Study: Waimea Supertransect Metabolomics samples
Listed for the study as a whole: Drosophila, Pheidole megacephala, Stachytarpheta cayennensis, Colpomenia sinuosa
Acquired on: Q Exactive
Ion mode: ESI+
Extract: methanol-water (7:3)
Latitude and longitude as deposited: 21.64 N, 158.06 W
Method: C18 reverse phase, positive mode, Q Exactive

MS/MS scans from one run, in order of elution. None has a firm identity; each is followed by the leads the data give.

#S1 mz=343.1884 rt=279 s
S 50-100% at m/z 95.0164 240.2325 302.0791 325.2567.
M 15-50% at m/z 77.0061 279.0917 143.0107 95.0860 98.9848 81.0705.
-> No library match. Formula: undetermined. By mass alone: 95.0860 C7H11+, 81.0705 C6H9+.

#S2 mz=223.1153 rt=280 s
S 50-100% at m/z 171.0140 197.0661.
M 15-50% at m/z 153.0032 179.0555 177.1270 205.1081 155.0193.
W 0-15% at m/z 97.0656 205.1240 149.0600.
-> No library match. Formula: undetermined. By mass alone: 97.0656 C6H9O+.

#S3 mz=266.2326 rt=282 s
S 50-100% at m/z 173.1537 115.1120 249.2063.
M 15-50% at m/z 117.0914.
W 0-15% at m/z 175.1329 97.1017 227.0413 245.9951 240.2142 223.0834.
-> [M+NH4]+ of C13H28O4, probably Tri(propylene glycol) butyl ether, CCCCOCC(C)OCC(C)OCC(C)O.
Ranked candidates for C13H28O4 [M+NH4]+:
  Tri(propylene glycol) butyl ether, CCCCOCC(C)OCC(C)OCC(C)O 0.71
  3-[3-(3-butoxypropoxy)propoxy]propan-1-ol, CCCCOCCCOCCCOCCCO 0.08
  not listed 0.21

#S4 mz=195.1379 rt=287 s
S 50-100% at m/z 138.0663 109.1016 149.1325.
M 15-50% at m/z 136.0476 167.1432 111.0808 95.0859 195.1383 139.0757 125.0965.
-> The ion is C12H19O2+.

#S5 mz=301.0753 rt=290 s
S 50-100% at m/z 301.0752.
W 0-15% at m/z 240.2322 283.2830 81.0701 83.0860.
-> Ion formula probably C18H15NaOP+.

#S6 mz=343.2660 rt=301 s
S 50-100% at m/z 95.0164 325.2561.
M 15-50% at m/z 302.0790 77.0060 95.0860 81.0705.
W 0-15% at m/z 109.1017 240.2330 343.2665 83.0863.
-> Ion C20H39O2S+, likely [M+H]+ of C20H38O2S; structure open.
Ranked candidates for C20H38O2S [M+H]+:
  CCCCCC=CCC=CCCCCCCCCS(=O)CCO (in silico) 0.18
  not listed 0.82

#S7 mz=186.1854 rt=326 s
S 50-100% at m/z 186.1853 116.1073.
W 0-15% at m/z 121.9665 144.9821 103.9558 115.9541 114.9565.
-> Ion C11H24NO+, likely [M+H]+ of C11H23NO; structure open. A better scan would help confirm this.
Ranked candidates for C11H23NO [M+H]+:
  undecanamide, CCCCCCCCCCC(N)=O 0.44
  not listed 0.56

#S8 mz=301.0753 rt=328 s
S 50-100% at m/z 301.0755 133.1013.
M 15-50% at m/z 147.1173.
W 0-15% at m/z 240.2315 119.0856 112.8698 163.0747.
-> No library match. Candidate ion formulas, none certain: C15H19Cl2O2+ (66% of fragment height). By mass alone: 147.1173 C11H15+, 133.1013 C10H13+, 119.0856 C9H11+.

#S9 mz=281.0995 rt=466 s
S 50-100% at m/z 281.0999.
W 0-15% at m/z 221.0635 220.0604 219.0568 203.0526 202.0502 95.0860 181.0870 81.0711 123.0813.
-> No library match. Formula: undetermined. Precursor loses C6H6 to 203.0526. By mass alone: 123.0813 C8H11O+, 95.0860 C7H11+.

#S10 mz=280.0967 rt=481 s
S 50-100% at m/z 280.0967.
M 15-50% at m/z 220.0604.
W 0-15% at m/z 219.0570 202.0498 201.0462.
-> Reads as calcium adduct ion (CaC11H18N3O3+).

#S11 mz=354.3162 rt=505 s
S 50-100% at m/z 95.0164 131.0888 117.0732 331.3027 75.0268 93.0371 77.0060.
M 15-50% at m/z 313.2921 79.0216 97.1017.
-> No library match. Formula: undetermined. By mass alone: 97.1017 C7H13+.

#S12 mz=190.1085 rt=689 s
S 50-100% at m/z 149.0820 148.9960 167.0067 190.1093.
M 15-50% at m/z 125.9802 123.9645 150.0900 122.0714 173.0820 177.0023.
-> The ion is C9H12N5+. A better scan would help confirm this.

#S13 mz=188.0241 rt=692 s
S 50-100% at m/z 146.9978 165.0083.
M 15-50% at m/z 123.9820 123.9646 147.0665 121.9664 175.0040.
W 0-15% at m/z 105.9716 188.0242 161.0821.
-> Reads as iron adduct ion (FeC5H12N2O2+).

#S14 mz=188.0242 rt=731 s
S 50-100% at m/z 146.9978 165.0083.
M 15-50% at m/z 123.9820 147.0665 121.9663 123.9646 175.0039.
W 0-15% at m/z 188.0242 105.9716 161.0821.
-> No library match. Formula: undetermined.
